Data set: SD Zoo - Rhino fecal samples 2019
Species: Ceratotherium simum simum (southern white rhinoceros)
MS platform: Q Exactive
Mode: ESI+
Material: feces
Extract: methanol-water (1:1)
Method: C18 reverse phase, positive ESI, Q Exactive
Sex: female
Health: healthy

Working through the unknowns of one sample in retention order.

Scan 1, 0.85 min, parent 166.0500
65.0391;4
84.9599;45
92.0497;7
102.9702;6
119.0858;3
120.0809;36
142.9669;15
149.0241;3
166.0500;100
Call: Composition C8H8NO3+; not identified further. Possibly formed in the source.

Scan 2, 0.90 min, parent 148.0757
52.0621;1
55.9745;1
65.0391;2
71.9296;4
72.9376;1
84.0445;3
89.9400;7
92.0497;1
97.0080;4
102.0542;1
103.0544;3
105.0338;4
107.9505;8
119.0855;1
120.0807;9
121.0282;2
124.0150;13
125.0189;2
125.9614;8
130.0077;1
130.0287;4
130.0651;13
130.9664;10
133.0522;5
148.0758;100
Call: C9H10NO+; most likely C9H9NO as [M+H]+. No structure assigned.

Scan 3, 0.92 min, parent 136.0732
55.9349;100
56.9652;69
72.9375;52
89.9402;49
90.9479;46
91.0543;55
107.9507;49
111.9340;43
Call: Reads as inorganic or metal-containing ion.
